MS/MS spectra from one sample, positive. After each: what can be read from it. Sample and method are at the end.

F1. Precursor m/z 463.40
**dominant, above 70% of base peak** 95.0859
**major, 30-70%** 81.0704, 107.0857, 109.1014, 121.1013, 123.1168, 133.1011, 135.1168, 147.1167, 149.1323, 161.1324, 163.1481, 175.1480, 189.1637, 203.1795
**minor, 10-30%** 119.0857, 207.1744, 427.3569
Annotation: By mass alone: 163.1481 C12H19+, 119.0857 C9H11+, 109.1014 C8H13+, 107.0857 C8H11+, 95.0859 C7H11+, 81.0704 C6H9+. Observed at 8.1 min.

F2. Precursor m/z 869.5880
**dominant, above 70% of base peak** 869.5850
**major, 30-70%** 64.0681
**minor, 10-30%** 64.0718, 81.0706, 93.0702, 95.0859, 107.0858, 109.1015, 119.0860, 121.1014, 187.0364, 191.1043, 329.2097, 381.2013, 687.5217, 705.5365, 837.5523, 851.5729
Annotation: By mass alone: 119.0860 C9H11+, 109.1015 C8H13+, 107.0858 C8H11+, 95.0859 C7H11+, 93.0702 C7H9+, 81.0706 C6H9+. Observed at 8.1 min.

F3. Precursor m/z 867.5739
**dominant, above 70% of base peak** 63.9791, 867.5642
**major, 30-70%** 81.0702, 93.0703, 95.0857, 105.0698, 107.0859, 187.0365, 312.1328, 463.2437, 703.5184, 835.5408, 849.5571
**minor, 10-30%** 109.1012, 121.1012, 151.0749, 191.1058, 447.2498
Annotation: By mass alone: 109.1012 C8H13+, 107.0859 C8H11+, 105.0698 C8H9+, 95.0857 C7H11+, 93.0703 C7H9+, 81.0702 C6H9+. Observed at 8.1 min.

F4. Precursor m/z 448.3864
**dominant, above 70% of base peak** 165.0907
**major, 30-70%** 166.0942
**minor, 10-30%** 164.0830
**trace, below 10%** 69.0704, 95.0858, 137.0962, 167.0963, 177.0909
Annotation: Ion C29H51O3+, likely [M+H]+ of C29H50O3; structure open. What was isolated is the M+1 isotope of that ion. Confidence 0.77. Observed at 8.2 min.

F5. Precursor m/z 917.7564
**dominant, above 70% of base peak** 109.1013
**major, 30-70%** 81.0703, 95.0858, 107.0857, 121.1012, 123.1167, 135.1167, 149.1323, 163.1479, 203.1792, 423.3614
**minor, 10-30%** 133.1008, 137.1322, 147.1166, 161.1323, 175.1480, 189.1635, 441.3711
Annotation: By mass alone: 163.1479 C12H19+, 137.1322 C10H17+, 109.1013 C8H13+, 107.0857 C8H11+, 95.0858 C7H11+, 81.0703 C6H9+. Observed at 8.2 min.

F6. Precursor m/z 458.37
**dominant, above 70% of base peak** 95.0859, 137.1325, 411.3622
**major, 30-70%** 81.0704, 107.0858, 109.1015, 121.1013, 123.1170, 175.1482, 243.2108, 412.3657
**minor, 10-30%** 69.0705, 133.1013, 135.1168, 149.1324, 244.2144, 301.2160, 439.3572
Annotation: Ion C30H49O3+, likely [M+H]+ of C30H48O3; structure open. What was isolated is the M+1 isotope of that ion. Confidence 0.78. Observed at 8.2 min.

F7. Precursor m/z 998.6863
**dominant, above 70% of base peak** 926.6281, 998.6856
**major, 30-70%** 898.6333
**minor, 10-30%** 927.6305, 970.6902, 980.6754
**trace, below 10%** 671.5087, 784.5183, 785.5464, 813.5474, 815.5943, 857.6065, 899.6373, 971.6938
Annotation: No confident match or formula. Observed at 8.4 min.

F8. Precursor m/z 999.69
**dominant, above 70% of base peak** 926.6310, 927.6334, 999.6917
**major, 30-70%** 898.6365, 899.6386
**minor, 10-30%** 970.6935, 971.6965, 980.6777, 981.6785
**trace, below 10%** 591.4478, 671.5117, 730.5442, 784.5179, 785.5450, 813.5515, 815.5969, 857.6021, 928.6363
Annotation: No confident match or formula. Observed at 8.4 min.

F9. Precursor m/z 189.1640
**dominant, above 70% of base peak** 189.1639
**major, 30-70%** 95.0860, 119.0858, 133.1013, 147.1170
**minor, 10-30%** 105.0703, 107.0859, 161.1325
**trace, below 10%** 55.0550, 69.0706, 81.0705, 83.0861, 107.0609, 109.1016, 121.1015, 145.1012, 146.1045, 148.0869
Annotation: Possibly a dimer of the ion at 95.0860. By mass alone: 119.0858 C9H11+, 109.1016 C8H13+, 107.0859 C8H11+, 105.0703 C8H9+, 95.0860 C7H11+, 83.0861 C6H11+, 81.0705 C6H9+. Observed at 8.5 min.

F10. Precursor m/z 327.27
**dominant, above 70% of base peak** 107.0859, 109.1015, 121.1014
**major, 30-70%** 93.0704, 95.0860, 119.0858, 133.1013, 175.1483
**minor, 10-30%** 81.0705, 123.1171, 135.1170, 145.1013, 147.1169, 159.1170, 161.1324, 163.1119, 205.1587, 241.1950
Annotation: By mass alone: 163.1119 C11H15O+, 119.0858 C9H11+, 109.1015 C8H13+, 107.0859 C8H11+, 95.0860 C7H11+, 93.0704 C7H9+, 81.0705 C6H9+. Observed at 8.5 min.

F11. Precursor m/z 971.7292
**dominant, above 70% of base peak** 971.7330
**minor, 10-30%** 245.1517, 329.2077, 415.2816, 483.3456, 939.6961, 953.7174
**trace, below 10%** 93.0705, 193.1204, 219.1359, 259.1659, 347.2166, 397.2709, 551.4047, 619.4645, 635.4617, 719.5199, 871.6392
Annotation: By mass alone: 93.0705 C7H9+. Observed at 8.6 min.

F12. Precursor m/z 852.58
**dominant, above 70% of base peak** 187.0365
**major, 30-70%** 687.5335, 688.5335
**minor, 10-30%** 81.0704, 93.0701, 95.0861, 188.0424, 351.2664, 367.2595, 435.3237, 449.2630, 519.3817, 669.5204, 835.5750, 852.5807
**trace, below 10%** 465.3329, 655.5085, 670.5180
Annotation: By mass alone: 95.0861 C7H11+, 93.0701 C7H9+, 81.0704 C6H9+. Observed at 8.6 min.

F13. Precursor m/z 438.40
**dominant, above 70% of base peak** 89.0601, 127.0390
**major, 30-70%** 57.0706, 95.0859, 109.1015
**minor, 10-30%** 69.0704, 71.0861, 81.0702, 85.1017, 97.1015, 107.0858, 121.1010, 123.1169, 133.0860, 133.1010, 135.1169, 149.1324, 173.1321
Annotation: By mass alone: 127.0390 C6H7O3+, 109.1015 C8H13+, 107.0858 C8H11+, 97.1015 C7H13+, 95.0859 C7H11+, 89.0601 C4H9O2+, 85.1017 C6H13+, 81.0702 C6H9+, 71.0861 C5H11+, 69.0704 C5H9+. Observed at 8.7 min.

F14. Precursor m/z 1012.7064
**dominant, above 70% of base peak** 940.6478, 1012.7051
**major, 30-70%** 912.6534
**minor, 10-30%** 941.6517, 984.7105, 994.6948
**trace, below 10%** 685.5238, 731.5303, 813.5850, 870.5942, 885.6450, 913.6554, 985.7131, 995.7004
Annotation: Unknown. Observed at 8.7 min.

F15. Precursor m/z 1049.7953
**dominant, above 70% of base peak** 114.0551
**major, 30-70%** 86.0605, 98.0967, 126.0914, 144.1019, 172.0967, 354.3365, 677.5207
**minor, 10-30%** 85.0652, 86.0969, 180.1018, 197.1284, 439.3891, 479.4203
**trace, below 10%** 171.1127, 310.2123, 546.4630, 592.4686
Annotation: By mass alone: 172.0967 C8H14NO3+, 171.1127 C8H15N2O2+, 144.1019 C7H14NO2+, 126.0914 C7H12NO+, 114.0551 C5H8NO2+, 98.0967 C6H12N+, 86.0969 C5H12N+, 86.0605 C4H8NO+, 85.0652 C5H9O+. Observed at 8.8 min.

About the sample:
Species: Euphorbiaceae
MS platform: Q-Exactive Plus
Preparation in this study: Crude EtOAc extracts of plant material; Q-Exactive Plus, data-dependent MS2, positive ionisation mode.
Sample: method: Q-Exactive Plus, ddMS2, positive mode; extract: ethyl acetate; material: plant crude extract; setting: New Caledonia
Project: New Caledonian Euphorbiaceae part1
MassIVE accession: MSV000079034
